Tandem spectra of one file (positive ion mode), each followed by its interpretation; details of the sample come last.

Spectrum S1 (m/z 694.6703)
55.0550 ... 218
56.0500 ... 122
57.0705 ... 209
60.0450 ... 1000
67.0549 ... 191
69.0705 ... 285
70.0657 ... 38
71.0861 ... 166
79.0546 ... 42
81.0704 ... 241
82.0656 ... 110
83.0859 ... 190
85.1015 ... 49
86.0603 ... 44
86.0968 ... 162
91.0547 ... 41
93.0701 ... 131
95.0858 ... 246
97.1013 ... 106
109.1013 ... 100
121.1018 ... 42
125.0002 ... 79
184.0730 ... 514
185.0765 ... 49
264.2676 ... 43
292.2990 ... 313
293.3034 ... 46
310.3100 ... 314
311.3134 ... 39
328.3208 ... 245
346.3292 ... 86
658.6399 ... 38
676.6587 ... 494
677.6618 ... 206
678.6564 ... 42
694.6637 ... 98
Neutral losses: H2O to 676.6587. Small ions: 109.1013 C8H13+, 97.1013 C7H13+, 95.0858 C7H11+, 93.0701 C7H9+, 86.0968 C5H12N+, 83.0859 C6H11+, 82.0656 C5H8N+, 81.0704 C6H9+, 71.0861 C5H11+, 69.0705 C5H9+, 67.0549 C5H7+, 60.0450 C2H6NO+, 57.0705 C4H9+, 56.0500 C3H6N+, 55.0550 C4H7+. Observed at 5.2 min.

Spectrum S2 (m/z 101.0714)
55.0549 ... 35
56.0502 ... 168 C3H6N+ (CH3NO lost)
57.0454 ... 32
58.0294 ... 31
58.0533 ... 20
58.0658 ... 66 C3H8N+ (HNCO lost)
59.0610 ... 1000 C2H7N2+ (C2H2O lost)
60.0450 ... 103 C2H6NO+ (C2H3N lost)
60.0644 ... 22
72.0449 ... 34
72.0813 ... 25
74.0605 ... 58 C3H8NO+ (HCN lost)
82.0655 ... 68
85.0288 ... 43
99.0556 ... 67
101.0712 ... 57 C4H9N2O+ (precursor)
C4H9N2O+; most likely C4H8N2O as [M+H]+. No structure assigned. Confidence 0.82. Observed at 5.2 min.

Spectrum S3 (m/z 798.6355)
57.0706 ... 26
60.0814 ... 55 C3H10N+
71.0735 ... 36
71.0861 ... 21
86.0968 ... 331 C5H12N+
98.9845 ... 35
104.1072 ... 24
124.9998 ... 223 C2H6O4P+
146.9816 ... 28
184.0732 ... 1000 C5H15NO4P+
185.0769 ... 57
Probably PC O-38:3, C46H88NO7P, as [M+H]+. This scan alone may not settle the call. Confidence 0.78. Observed at 5.2 min.

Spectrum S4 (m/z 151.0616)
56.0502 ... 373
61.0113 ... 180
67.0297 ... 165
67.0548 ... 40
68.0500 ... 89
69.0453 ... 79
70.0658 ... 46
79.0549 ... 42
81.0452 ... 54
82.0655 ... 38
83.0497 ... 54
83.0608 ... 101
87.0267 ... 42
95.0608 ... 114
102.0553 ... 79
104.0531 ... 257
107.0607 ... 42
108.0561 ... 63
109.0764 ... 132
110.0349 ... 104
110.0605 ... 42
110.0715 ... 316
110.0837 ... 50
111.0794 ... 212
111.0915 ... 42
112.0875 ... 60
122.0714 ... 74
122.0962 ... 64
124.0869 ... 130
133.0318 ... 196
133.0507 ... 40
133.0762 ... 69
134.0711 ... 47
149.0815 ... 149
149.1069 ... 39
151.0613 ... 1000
Best ion formula, uncertain: C6H7N4O+. Observed at 5.2 min.

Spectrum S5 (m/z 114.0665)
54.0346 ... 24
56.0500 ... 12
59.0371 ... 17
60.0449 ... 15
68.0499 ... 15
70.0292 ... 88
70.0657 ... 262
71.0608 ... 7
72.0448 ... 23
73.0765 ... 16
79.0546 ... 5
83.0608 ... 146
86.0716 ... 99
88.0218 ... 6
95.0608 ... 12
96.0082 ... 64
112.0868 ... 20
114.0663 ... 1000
Composition C4H8N3O+; not identified further. Observed at 5.2 min.

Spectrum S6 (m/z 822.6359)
60.0814 ... 58 C3H10N+
67.0549 ... 28
69.0704 ... 24
71.0735 ... 46
71.0861 ... 27
81.0704 ... 27
86.0968 ... 378 C5H12N+
95.0858 ... 25
98.9844 ... 35
124.9998 ... 206 C2H6O4P+
146.9816 ... 60
184.0732 ... 1000 C5H15NO4P+
185.0769 ... 41
Probably PC O-40:5, C48H88NO7P, as [M+H]+. Confidence 0.89. Observed at 5.2 min.

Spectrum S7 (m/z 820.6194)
57.0342 ... 21
57.0705 ... 57 C4H9+
60.0814 ... 60 C3H10N+
67.0548 ... 57 C5H7+
69.0705 ... 42 C5H9+
71.0735 ... 57
71.0861 ... 43 C5H11+
79.0547 ... 30
81.0703 ... 48 C6H9+
83.0858 ... 25
85.1016 ... 27
86.0968 ... 421 C5H12N+
91.0546 ... 33
93.0702 ... 27
95.0858 ... 45 C7H11+
98.9844 ... 40
104.1071 ... 22
124.9998 ... 202 C2H6O4P+
146.9816 ... 93
184.0731 ... 1000 C5H15NO4P+
185.0769 ... 41
361.2731 ... 36
761.5432 ... 42
820.6151 ... 31 C48H87NO7P+ (precursor)
Probably PC O-40:6, C48H86NO7P, as [M+H]+. Confidence 0.76. Observed at 5.2 min.

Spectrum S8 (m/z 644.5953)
55.0548 ... 24 C4H7+
56.0502 ... 6
57.0706 ... 33 C4H9+
67.0548 ... 38 C5H7+
69.0704 ... 12 C5H9+
70.0657 ... 6
71.0862 ... 13 C5H11+
79.0547 ... 24 C6H7+
81.0702 ... 36 C6H9+
82.0655 ... 69 C5H8N+
83.0859 ... 10 C6H11+
85.1015 ... 9 C6H13+
89.0603 ... 6
91.0544 ... 8 C7H7+
93.0698 ... 8
95.0858 ... 29 C7H11+
96.0811 ... 9 C6H10N+
105.0698 ... 7
107.0855 ... 6
109.1021 ... 9 C8H13+
121.1019 ... 6
131.8839 ... 5
231.8039 ... 7
250.2523 ... 6
252.2669 ... 5
262.2523 ... 82
264.2679 ... 199
265.2727 ... 6
278.2826 ... 44 C17H37NNa+
279.2909 ... 6
280.2635 ... 7
282.2791 ... 23 C18H36NO+
341.3030 ... 7
610.6021 ... 7
628.6016 ... 27
644.5940 ... 1000 C40H79NNaO3+ (precursor)
Tentatively the lipid Cer 40:1;O2 (C40H79NO3, [M+Na]+). Confidence 0.56. Observed at 5.2 min.

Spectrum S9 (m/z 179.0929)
56.0137 ... 149 C2H2NO+ (C6H9N3 lost)
56.0500 ... 85 C3H6N+ (C5H5N3O lost)
58.0657 ... 91 C3H8N+ (C5H3N3O lost)
68.0500 ... 131 C4H6N+ (C4H5N3O lost)
70.0656 ... 75 C4H8N+ (C4H3N3O lost)
81.0452 ... 47 C4H5N2+ (C4H6N2O lost)
81.0706 ... 61 C6H9+ (C2H2N4O lost)
83.0607 ... 72 C4H7N2+ (C4H4N2O lost)
88.0219 ... 263
91.0545 ... 185
95.0607 ... 355 C5H7N2+ (C3H4N2O lost)
95.0856 ... 42
96.0560 ... 105 C4H6N3+ (C4H5NO lost)
97.0400 ... 139 C4H5N2O+ (C4H6N2 lost)
97.0762 ... 87 C5H9N2+ (C3H2N2O lost)
99.0556 ... 77 C4H7N2O+ (C4H4N2 lost)
109.0760 ... 94 C6H9N2+ (C2H2N2O lost)
110.0714 ... 163 C5H8N3+ (C3H3NO lost)
116.0528 ... 44
116.9721 ... 45
119.0493 ... 195
120.0556 ... 104 C6H6N3+ (C2H5NO lost)
121.0765 ... 45 C7H9N2+ (CH2N2O lost)
122.0712 ... 79 C6H8N3+ (C2H3NO lost)
132.0808 ... 68
136.0869 ... 204 C7H10N3+ (HNCO lost)
137.0456 ... 89 C5H5N4O+ (C3H6 lost)
137.0821 ... 1000 C6H9N4+ (C2H2O lost)
137.1065 ... 53
138.0658 ... 77 C6H8N3O+ (C2H3N lost)
138.1016 ... 181
139.0975 ... 108
160.0757 ... 191 C8H8N4+•
161.0816 ... 103 C8H9N4+ (H2O lost)
161.1074 ... 40
179.0926 ... 294 C8H11N4O+ (precursor)
C8H11N4O+; most likely C8H10N4O as [M+H]+. No structure assigned. Confidence 0.80. Observed at 5.3 min.

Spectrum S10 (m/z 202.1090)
60.0450 ... 52
66.0342 ... 89 C4H4N+ (C6H8N4 lost)
68.0501 ... 115 C4H6N+ (C6H6N4 lost)
69.0705 ... 50 C5H9+ (C5H3N5 lost)
70.0656 ... 51 C4H8N+ (C6H4N4 lost)
72.0813 ... 53
79.0295 ... 121 C4H3N2+ (C6H9N3 lost)
81.0450 ... 63 C4H5N2+ (C6H7N3 lost)
84.0447 ... 51
85.0289 ... 274
86.0969 ... 219
91.0543 ... 48 C7H7+ (C3H5N5 lost)
93.0450 ... 221 C5H5N2+ (C5H7N3 lost)
95.0609 ... 46 C5H7N2+ (C5H5N3 lost)
105.0701 ... 55
108.0556 ... 49 C5H6N3+ (C5H6N2 lost)
119.0606 ... 53 C7H7N2+ (C3H5N3 lost)
120.0555 ... 268 C6H6N3+ (C4H6N2 lost)
121.0762 ... 44 C7H9N2+ (C3H3N3 lost)
122.0717 ... 126 C6H8N3+ (C4H4N2 lost)
126.0547 ... 45
134.0712 ... 125 C7H8N3+ (C3H4N2 lost)
135.0664 ... 51 C6H7N4+ (C4H5N lost)
138.0546 ... 117
154.1591 ... 133
160.0741 ... 63
161.0820 ... 1000 C8H9N4+ (C2H3N lost)
162.0888 ... 97
162.1024 ... 58 C9H12N3+ (CN2 lost)
163.0983 ... 59 C8H11N4+ (C2HN lost)
179.0924 ... 64
186.1029 ... 43
187.0989 ... 47
200.1631 ... 41
200.2375 ... 119
202.1086 ... 331 C10H12N5+ (precursor)
Composition C10H12N5+; not identified further. This scan alone may not settle the call. Confidence 0.98. Observed at 5.3 min.

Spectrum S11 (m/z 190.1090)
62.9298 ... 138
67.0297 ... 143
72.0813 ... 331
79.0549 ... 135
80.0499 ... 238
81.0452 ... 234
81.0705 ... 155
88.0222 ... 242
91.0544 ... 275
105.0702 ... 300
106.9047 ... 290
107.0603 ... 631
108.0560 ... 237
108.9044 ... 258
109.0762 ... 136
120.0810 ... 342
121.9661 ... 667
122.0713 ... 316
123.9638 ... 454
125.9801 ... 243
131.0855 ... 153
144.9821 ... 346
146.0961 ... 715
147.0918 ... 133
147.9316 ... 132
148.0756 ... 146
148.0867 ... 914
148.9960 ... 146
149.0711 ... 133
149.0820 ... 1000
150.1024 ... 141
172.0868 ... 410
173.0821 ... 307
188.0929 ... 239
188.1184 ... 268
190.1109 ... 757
Neutral losses: NH3 to 173.0821. Small ions: 148.0867 C8H10N3+, 147.0918 C9H11N2+, 146.0961 C10H12N+, 131.0855 C10H11+, 122.0713 C6H8N3+, 120.0810 C8H10N+, 109.0762 C6H9N2+, 107.0603 C6H7N2+, 81.0705 C6H9+, 81.0452 C4H5N2+, 72.0813 C4H10N+, 67.0297 C3H3N2+. Observed at 5.3 min.

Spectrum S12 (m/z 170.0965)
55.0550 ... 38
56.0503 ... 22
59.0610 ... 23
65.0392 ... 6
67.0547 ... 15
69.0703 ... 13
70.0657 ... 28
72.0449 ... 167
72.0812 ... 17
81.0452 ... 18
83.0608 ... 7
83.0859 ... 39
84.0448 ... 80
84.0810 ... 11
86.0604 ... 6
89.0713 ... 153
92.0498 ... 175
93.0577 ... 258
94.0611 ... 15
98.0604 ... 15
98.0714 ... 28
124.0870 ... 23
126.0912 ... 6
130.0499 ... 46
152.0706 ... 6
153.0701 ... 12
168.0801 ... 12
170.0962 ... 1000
Composition C12H12N+; not identified further. Observed at 5.3 min.

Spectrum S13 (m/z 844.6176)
60.0814 ... 54 C3H10N+
67.0548 ... 68 C5H7+
69.0704 ... 56 C5H9+
71.0735 ... 61
71.0861 ... 32
79.0547 ... 42 C6H7+
81.0704 ... 52 C6H9+
83.0858 ... 34
86.0968 ... 412 C5H12N+
87.1001 ... 23
91.0546 ... 37
93.0702 ... 32
95.0859 ... 58 C7H11+
98.9844 ... 28
109.1014 ... 23
120.9663 ... 32
124.9998 ... 215
146.9816 ... 85 C2H5NaO4P+
184.0732 ... 1000
185.0768 ... 75
186.0774 ... 23
459.2480 ... 43
505.2322 ... 78 C25H39NaO7P+
785.5435 ... 38
787.5543 ... 22
Best ion formula, uncertain: C48H88NNaO7P+. This ion alone may not settle the call. Confidence 0.78. Observed at 5.3 min.

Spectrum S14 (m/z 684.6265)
55.0548 ... 57 C4H7+
56.0501 ... 58 C3H6N+
57.0339 ... 34 C3H5O+
57.0706 ... 286 C4H9+
60.0450 ... 724 C2H6NO+
67.0548 ... 190 C5H7+
69.0704 ... 105 C5H9+
70.0657 ... 32 C4H8N+
71.0861 ... 119 C5H11+
79.0548 ... 106 C6H7+
81.0702 ... 147 C6H9+
83.0858 ... 34 C6H11+
85.1017 ... 113 C6H13+
86.0603 ... 31 C4H8NO+
90.0550 ... 33 C3H8NO2+
91.0543 ... 61 C7H7+
93.0699 ... 117 C7H9+
95.0858 ... 127 C7H11+
107.0857 ... 39 C8H11+
109.1013 ... 38 C8H13+
126.9873 ... 28
131.0860 ... 28
146.9814 ... 27
264.2685 ... 42 C18H34N+
282.2769 ... 45
292.2980 ... 172 C18H39NNa+
300.2894 ... 30 C18H38NO2+
310.3109 ... 225 C20H40NO+
328.3200 ... 109 C20H42NO2+
387.8342 ... 28
634.5823 ... 31
664.6579 ... 172
665.6542 ... 130
666.6407 ... 124
682.6646 ... 48
684.6238 ... 1000 C43H83NNaO3+ (precursor)
Tentatively the lipid Cer 43:2;O2 (C43H83NO3, [M+Na]+). This ion alone may not settle the call. Confidence 0.51. Observed at 5.3 min.

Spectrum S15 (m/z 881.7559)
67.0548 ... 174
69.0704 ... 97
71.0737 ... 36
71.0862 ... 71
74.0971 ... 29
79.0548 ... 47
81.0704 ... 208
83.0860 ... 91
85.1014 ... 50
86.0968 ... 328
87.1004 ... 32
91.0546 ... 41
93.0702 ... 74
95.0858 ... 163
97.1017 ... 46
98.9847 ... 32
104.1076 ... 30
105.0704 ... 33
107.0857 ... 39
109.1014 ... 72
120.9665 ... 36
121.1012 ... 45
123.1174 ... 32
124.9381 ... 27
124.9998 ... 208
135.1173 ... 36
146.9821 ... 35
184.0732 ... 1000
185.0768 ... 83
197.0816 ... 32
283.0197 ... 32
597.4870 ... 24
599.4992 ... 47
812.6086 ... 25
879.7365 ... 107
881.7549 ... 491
Small ions: 109.1014 C8H13+, 95.0858 C7H11+, 93.0702 C7H9+, 86.0968 C5H12N+, 83.0860 C6H11+, 81.0704 C6H9+, 71.0862 C5H11+, 69.0704 C5H9+, 67.0548 C5H7+. Observed at 5.3 min.

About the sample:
Sample origin: Mus musculus
MS platform: Q Exactive Plus
Study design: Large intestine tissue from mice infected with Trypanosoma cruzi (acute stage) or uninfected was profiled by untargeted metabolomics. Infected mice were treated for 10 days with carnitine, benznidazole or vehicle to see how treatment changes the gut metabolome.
Time: 10 days of treatment
Treatment: carnitine
Health: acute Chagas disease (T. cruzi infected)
Intestine segment position: B
Material: large intestine tissue
Title: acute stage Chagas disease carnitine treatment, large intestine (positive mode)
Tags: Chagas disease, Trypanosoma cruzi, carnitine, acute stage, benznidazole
